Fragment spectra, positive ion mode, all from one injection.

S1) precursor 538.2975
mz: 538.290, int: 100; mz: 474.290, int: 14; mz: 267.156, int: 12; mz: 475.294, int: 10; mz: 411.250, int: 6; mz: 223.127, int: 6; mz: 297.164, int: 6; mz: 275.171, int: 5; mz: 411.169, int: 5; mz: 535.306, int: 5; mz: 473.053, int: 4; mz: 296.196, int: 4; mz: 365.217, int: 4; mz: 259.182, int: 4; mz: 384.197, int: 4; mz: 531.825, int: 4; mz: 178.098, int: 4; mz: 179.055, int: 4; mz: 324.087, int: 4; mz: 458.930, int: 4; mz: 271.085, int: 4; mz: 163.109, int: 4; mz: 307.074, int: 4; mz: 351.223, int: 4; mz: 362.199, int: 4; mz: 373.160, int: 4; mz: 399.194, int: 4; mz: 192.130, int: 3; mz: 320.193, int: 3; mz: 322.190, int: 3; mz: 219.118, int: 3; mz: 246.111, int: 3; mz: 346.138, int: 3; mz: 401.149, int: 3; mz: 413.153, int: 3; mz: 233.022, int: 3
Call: [M+Na]+ of C25H45N3O6S; a weak lead is Carmaphycin A, CCCCCC(=O)NC(C(=O)NC(CC[S+](C)[O-])C(=O)NC(CC(C)C)C(=O)C1(C)CO1)C(C)C or something close to it. This scan alone may not settle the call. Elutes at 3.3 min.
Ranked candidates for C25H45N3O6S [M+Na]+: Carmaphycin A, CCCCCC(=O)NC(C(=O)NC(CC[S+](C)[O-])C(=O)NC(CC(C)C)C(=O)C1(C)CO1)C(C)C (0.28); something else (0.72)
Peak formulas, by exact mass: 538.290 = C25H45N3NaO6S+ (precursor); 324.087 = C13H19NNaO5S+; 322.190 = C15H29N3NaOS+; 307.074 = C12H16N2NaO4S+; 275.171 = C14H24N2NaO2+; 179.055 = C6H11O6+; 178.098 = C9H12N3O+

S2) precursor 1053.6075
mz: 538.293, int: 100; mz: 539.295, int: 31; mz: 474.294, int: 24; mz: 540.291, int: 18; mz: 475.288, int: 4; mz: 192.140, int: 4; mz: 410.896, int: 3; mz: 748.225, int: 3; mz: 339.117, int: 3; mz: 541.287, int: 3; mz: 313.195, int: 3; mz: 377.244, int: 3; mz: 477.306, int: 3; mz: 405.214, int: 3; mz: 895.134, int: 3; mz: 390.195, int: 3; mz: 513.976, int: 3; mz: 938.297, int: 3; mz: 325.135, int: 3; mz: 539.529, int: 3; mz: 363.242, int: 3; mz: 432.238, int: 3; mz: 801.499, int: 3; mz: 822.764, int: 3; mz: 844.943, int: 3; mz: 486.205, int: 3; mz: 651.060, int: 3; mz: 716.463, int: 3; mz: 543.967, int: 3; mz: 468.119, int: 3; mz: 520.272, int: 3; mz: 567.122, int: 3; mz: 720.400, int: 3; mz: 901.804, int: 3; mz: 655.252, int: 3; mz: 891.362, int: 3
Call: Ion formula probably C50H90N6NaO12S2+. This ion alone may not settle the call. Some main peaks are unassigned, so the spectrum may be mixed. Elutes at 3.4 min.

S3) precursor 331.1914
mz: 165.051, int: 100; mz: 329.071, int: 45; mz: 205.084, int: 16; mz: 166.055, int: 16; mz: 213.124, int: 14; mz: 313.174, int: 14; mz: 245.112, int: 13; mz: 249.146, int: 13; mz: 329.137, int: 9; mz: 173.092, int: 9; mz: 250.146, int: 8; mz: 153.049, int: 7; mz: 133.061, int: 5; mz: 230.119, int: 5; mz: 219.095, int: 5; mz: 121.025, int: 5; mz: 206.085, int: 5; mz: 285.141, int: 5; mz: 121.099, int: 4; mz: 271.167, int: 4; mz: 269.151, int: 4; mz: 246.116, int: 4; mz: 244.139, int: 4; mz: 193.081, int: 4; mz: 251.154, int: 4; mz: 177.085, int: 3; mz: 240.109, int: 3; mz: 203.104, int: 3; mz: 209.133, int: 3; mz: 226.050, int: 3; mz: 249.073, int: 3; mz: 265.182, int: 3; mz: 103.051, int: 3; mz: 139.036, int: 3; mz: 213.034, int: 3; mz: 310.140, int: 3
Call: Ion formula probably C18H28NaO4+. This scan alone may not settle the call. Elutes at 5.2 min.
Peak formulas, by exact mass: 313.174 = C18H26NaO3+ (loss of H2O); 271.167 = C16H24NaO2+ (loss of C2H4O2); 245.112 = C13H18NaO3+ (loss of C5H10O); 213.124 = C13H18NaO+; 173.092 = C10H14NaO+; 165.051 = C7H10NaO3+; 133.061 = C7H10NaO+; 121.025 = C5H6NaO2+

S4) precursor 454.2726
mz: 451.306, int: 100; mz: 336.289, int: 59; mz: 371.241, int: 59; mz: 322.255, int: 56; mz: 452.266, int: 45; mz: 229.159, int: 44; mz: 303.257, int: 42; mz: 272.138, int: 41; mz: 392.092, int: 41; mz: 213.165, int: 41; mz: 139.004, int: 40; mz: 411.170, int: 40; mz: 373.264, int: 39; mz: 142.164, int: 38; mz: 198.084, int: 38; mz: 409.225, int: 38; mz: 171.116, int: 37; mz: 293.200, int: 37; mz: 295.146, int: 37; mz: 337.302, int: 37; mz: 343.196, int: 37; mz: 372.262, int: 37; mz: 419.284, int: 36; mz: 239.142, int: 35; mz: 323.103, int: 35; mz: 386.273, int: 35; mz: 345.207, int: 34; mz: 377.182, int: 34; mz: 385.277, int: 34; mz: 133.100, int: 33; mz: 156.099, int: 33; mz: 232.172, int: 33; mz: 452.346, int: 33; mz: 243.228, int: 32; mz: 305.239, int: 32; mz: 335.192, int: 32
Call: Ion formula probably C23H42ClNNaO4+. This scan alone may not settle the call. Elutes at 8.3 min.

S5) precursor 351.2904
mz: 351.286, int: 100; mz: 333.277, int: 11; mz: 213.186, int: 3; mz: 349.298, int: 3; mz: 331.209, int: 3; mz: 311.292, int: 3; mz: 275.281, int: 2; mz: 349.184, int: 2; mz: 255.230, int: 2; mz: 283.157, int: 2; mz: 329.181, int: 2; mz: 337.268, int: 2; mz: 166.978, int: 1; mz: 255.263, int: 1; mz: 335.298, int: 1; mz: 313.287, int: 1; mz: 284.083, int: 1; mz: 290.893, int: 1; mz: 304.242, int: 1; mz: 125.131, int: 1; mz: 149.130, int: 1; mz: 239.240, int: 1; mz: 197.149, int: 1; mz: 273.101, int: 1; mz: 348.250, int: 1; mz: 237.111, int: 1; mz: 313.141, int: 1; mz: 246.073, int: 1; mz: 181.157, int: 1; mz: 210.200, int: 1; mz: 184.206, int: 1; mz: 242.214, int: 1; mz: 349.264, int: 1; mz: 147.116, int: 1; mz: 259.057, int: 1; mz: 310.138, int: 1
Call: Ion formula probably C22H39O3+. Elutes at 8.9 min.

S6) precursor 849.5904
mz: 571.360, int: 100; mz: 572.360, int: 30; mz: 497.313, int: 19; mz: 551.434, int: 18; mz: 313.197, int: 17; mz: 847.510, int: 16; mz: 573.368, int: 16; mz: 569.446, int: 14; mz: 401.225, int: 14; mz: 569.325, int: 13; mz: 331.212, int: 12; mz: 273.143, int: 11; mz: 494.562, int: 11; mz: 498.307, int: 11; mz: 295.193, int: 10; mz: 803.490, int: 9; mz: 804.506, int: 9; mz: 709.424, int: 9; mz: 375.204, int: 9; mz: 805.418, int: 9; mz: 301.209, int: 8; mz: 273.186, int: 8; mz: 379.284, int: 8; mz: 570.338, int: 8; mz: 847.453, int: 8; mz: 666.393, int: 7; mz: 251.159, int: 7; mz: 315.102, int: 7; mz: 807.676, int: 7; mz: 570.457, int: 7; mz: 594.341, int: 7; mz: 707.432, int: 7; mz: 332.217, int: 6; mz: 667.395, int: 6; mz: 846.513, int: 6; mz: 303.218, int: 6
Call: Ion formula probably C54H80NaO6+. What was isolated is the M+2 isotope of that ion. Elutes at 9.0 min.

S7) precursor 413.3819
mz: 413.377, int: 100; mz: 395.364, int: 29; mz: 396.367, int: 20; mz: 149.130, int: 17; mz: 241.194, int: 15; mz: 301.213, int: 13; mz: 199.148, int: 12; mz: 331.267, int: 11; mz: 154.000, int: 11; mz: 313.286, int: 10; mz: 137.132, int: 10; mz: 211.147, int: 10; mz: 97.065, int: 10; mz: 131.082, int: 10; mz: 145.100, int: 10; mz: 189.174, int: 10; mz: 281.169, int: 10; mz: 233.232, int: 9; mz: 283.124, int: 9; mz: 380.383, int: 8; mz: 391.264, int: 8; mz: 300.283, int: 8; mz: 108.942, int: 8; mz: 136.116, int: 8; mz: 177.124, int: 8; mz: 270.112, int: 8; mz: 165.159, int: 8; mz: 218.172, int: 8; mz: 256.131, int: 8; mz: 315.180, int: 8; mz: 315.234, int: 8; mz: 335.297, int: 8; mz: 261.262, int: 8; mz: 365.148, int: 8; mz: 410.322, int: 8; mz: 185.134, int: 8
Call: Ion formula probably C29H49O+. This scan alone may not settle the call. Elutes at 9.3 min.

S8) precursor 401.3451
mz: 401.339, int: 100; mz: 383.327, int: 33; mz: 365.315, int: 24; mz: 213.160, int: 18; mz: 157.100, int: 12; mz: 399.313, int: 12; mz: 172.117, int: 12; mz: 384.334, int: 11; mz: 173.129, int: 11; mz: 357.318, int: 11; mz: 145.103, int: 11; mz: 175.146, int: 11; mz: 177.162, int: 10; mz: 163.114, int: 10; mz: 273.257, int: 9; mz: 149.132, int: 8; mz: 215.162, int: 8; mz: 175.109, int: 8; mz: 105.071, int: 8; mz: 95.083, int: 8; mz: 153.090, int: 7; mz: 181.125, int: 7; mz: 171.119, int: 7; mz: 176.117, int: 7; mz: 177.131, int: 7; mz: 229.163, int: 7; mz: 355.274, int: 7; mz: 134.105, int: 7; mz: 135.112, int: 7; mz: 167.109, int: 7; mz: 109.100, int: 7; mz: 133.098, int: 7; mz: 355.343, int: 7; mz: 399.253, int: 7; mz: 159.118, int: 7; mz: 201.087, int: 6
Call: Ion formula probably C27H45O2+. Elutes at 9.8 min.

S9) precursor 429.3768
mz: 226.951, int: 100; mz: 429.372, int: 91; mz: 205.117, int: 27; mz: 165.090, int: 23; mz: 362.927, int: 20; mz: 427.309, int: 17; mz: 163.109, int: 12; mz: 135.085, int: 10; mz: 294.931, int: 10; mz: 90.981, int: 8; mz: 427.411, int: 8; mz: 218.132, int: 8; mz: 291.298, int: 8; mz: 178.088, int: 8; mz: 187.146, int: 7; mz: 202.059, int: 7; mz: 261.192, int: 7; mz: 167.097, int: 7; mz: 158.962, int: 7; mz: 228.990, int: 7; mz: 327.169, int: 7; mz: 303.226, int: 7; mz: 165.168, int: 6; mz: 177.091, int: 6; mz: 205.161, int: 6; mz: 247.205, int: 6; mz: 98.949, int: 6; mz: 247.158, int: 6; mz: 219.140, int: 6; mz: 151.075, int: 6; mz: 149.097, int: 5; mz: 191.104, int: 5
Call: Ion formula probably C29H49O2+. This scan alone may not settle the call. Some main peaks are unassigned, so the spectrum may be mixed. Elutes at 11.6 min.

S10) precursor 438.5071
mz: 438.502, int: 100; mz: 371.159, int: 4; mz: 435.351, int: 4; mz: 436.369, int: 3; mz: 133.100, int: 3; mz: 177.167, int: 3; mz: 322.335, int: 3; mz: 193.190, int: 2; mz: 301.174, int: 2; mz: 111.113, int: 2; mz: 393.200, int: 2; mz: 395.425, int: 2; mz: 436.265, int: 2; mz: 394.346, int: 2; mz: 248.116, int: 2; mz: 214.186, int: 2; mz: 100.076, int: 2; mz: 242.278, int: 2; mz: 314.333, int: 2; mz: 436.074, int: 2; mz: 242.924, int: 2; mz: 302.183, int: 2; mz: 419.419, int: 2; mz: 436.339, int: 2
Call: Ion formula probably C30H64N+. This scan alone may not settle the call. Elutes at 12.0 min.

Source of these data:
Organism: Cyanobacteria
Acquired on: maXis
Preparation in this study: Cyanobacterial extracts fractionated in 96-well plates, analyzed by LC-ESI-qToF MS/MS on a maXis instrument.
Method: LC-ESI-qToF MS/MS, maXis
Title: Cyanobacteria
